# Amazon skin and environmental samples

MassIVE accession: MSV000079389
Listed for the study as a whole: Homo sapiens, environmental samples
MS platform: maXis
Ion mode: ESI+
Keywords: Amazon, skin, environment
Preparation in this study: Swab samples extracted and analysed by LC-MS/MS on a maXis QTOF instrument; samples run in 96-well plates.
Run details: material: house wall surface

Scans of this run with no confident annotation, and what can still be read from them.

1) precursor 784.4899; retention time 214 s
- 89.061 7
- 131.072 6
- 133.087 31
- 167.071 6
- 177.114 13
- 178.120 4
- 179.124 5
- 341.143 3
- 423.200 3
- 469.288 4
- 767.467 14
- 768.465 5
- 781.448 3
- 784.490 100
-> Low-mass fragments fit 167.071 C9H11O3+.

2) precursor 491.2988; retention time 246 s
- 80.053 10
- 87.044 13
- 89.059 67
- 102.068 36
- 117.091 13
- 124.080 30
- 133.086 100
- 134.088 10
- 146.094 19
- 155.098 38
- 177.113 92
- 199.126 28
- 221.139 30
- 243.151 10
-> Low-mass fragments fit 133.086 C6H13O3+, 89.059 C4H9O2+, 87.044 C4H7O2+.

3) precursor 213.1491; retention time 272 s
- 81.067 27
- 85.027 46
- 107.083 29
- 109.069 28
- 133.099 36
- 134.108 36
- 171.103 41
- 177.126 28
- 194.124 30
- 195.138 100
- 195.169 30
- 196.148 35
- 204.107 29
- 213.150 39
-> Composition C12H21O3+; not identified further. Much of the strong signal is not assigned to this ion.

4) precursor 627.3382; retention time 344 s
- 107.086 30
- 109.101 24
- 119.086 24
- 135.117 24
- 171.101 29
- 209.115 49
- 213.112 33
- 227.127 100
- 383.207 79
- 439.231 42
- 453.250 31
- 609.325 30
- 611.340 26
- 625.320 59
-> Neutral losses: H2O to 609.325. Low-mass fragments fit 135.117 C10H15+, 119.086 C9H11+, 109.101 C8H13+, 107.086 C8H11+. Tentative formulas, best first: C30H52NaO12+ 0.18.

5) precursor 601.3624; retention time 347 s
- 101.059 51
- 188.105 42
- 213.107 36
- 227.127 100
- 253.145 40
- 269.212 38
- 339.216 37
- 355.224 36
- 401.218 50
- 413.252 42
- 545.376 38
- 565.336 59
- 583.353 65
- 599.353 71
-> Neutral losses: H2O to 583.353.

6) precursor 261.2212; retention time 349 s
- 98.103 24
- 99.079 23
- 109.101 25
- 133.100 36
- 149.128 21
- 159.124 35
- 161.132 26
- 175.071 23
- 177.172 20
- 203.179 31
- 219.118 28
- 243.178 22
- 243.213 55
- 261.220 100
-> Tentative composition C18H29O+. Much of the strong signal is not assigned to this ion.

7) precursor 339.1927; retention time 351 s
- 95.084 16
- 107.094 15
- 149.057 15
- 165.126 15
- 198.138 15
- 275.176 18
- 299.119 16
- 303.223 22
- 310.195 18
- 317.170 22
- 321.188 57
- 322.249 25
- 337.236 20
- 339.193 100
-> Composition C20H28NaO3+; not identified further. Another ion of the same compound would help confirm this.

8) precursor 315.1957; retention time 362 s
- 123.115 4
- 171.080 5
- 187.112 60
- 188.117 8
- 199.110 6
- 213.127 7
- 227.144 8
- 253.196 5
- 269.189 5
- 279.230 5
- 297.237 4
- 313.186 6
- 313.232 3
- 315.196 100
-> [M+H]+ of C20H26O3; best candidate, uncertain: CC(C)c1ccc2c(c1)C(=O)CC1C(C)(C(=O)O)CCCC21C.
Chance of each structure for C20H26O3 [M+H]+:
  CC(C)c1ccc2c(c1)C(=O)CC1C(C)(C(=O)O)CCCC21C 62%
  CC(C)c1ccc2c(c1)C(=O)CC1C(C)(C)CCCC21C(=O)O 6%
  CC(C)c1ccc2c(c1)C(=O)CC1C(C)(OC=O)CCCC21C 5%
  CC(C)c1ccc2c(c1)CC(=O)C1C(C)(C(=O)O)CCCC21C 4%
  CC(C)c1ccc2c(c1)C(=O)CC1(C)C(C(=O)O)CCCC21C 4%
  something else 19%
Peaks:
  171.080 = C12H11O+
  187.112 = C13H15O+
  213.127 = C15H17O+
  227.144 = C16H19O+ (loss of C4H8O2)
  253.196 = C19H25+ (loss of CH2O3)
  269.189 = C19H25O+ (loss of CH2O2)
  315.196 = precursor

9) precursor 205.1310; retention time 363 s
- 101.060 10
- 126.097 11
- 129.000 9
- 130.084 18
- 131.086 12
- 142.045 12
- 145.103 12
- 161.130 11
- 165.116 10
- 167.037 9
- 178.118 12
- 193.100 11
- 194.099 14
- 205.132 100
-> Not annotated.

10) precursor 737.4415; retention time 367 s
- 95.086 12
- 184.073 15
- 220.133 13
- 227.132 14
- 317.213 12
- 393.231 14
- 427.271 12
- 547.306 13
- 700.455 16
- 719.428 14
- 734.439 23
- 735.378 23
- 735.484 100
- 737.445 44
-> Neutral losses: H2O to 719.428. Low-mass fragments fit 95.086 C7H11+.

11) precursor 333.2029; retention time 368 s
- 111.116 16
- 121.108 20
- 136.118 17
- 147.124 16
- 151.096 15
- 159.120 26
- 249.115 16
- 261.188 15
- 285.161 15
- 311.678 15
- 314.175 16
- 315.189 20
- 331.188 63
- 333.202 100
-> Tentative composition C18H30NaO4+. Another ion of the same compound would help confirm this. Much of the strong signal is not assigned to this ion.

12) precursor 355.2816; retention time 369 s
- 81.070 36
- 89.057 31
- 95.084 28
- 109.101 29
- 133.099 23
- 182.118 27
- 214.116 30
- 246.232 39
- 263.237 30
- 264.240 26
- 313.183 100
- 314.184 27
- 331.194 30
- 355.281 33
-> Low-mass fragments fit 109.101 C8H13+, 81.070 C6H9+.

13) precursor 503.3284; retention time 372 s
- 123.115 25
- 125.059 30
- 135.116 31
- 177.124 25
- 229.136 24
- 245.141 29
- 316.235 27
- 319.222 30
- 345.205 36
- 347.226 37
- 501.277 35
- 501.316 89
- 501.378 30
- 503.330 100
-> Unassigned.

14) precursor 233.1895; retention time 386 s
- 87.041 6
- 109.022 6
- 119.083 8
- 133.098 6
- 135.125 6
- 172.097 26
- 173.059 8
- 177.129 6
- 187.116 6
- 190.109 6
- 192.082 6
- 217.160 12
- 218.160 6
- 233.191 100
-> Tentative composition C16H25O+. This spectrum alone may not be enough to confirm it.

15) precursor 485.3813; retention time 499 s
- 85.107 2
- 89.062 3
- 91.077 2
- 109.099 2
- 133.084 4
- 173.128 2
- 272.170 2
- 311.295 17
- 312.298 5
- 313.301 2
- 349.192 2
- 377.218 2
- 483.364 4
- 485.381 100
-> Tentative composition C26H54NaO6+. Another ion of the same compound would help confirm this.

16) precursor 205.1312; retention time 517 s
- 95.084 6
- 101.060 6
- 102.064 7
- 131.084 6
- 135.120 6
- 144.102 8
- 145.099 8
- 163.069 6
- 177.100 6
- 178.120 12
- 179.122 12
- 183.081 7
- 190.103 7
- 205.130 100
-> Neutral losses: HCN to 178.120, C2H4 to 177.100.

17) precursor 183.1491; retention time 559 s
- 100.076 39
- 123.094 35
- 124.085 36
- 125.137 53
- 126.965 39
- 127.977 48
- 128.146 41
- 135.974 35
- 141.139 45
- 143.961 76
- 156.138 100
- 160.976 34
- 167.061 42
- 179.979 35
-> Neutral losses: HCN to 156.138, C2H2O to 141.139. Low-mass fragments fit 141.139 C8H17N2+.
